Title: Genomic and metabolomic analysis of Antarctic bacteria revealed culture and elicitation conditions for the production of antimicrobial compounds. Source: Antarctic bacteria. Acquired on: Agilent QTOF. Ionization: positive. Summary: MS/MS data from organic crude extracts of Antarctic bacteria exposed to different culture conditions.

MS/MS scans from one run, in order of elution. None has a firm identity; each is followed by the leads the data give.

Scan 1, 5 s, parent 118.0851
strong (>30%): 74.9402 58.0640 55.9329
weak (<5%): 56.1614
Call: Best ion formula, uncertain: C5H12NO2+. Some main peaks are unassigned, so the spectrum may be mixed.

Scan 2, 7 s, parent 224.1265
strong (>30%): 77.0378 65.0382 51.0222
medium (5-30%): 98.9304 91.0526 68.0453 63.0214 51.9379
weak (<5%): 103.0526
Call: The ion is C12H18NO3+. This scan alone may not settle the call.
Assigned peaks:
m/z 51.0222 C4H3+
m/z 63.0214 C5H3+
m/z 65.0382 C5H5+
m/z 77.0378 C6H5+
m/z 91.0526 C7H7+

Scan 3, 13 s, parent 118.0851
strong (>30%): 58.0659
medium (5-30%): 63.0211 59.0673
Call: Best ion formula, uncertain: C5H12NO2+.
Assigned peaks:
m/z 58.0659 C3H8N+

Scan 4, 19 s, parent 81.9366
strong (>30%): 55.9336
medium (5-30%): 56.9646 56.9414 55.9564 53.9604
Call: Reads as inorganic or metal-containing ion.

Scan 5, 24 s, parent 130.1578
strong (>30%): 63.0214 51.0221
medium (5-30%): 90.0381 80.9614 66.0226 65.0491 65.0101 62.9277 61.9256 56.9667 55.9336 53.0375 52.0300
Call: Best ion formula, uncertain: C8H20N+. This scan alone may not settle the call.

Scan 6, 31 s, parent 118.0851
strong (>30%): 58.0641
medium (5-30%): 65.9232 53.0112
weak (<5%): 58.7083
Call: The ion is C5H12NO2+.
Assigned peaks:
m/z 58.0641 C3H8N+

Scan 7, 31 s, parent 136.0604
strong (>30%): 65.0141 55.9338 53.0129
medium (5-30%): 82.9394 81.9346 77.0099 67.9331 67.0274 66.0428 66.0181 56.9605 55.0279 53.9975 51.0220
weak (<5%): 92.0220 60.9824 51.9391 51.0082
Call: The ion is C5H6N5+. This scan alone may not settle the call.
Assigned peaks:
m/z 53.0129 C2HN2+
m/z 55.0279 C2H3N2+
m/z 65.0141 C3HN2+
m/z 67.0274 C3H3N2+

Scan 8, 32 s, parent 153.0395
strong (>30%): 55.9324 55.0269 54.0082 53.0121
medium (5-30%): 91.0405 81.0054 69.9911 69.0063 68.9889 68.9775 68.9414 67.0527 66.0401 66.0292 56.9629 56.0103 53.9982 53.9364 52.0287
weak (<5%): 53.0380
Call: C5H5N4O2+; most likely C5H4N4O2 as [M+H]+. No structure assigned. Some main peaks are unassigned, so the spectrum may be mixed.

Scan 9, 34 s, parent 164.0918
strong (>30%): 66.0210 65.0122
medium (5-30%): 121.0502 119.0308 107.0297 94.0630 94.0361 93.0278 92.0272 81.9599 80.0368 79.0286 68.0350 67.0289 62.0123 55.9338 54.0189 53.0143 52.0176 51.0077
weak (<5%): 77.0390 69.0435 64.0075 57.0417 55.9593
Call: C7H10N5+; most likely C7H9N5 as [M+H]+. No structure assigned. This scan alone may not settle the call.
Ranked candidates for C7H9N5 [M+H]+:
6-dimethylaminopurine, CN(C)c1ncnc2nc[nH]c12: 0.41
N,N-dimethylpurin-4-amine, CN(C)C12N=CN=CC1=NC=N2: 0.04
something else: 0.55
Assigned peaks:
m/z 52.0176 C3H2N+
m/z 53.0143 C2HN2+
m/z 65.0122 C3HN2+
m/z 67.0289 C3H3N2+
m/z 69.0435 C3H5N2+
m/z 79.0286 C4H3N2+
m/z 121.0502 C5H5N4+

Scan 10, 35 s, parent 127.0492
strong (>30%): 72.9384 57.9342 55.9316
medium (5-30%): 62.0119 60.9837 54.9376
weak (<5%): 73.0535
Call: The ion is C5H7N2O2+. This scan alone may not settle the call. Some main peaks are unassigned, so the spectrum may be mixed.

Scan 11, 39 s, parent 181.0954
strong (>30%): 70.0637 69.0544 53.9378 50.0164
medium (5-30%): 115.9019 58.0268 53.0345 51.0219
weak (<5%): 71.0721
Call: The ion is C9H13N2O2+. This scan alone may not settle the call.
Assigned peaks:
m/z 51.0219 C4H3+
m/z 70.0637 C4H8N+

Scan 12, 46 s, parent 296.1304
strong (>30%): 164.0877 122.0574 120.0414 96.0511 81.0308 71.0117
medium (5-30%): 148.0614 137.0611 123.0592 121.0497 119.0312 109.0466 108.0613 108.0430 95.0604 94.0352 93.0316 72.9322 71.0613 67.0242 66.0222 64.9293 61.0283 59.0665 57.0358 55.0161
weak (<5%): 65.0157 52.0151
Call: [M+H]+ of C12H17N5O4, probably N6,N6-Dimethyladenosine, CN(C)c1ncnc2c1ncn2C1OC(CO)C(O)C1O.
Ranked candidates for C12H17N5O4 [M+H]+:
N6,N6-Dimethyladenosine, CN(C)c1ncnc2c1ncn2C1OC(CO)C(O)C1O: 0.74
something else: 0.26
Assigned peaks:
m/z 61.0283 C2H5O2+
m/z 71.0117 C3H3O2+
m/z 71.0613 C3H7N2+
m/z 95.0604 C5H7N2+
m/z 108.0430 C6H6NO+

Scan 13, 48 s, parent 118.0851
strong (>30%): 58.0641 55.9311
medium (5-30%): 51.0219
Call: Best ion formula, uncertain: C5H12NO2+.
Assigned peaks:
m/z 51.0219 C4H3+
m/z 58.0641 C3H8N+

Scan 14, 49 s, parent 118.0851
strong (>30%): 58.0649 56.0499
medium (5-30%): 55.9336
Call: The ion is C5H12NO2+.
Assigned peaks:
m/z 56.0499 C3H6N+
m/z 58.0649 C3H8N+

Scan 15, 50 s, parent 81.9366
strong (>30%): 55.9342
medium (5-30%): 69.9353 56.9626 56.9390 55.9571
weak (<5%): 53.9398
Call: Reads as inorganic or metal-containing ion.
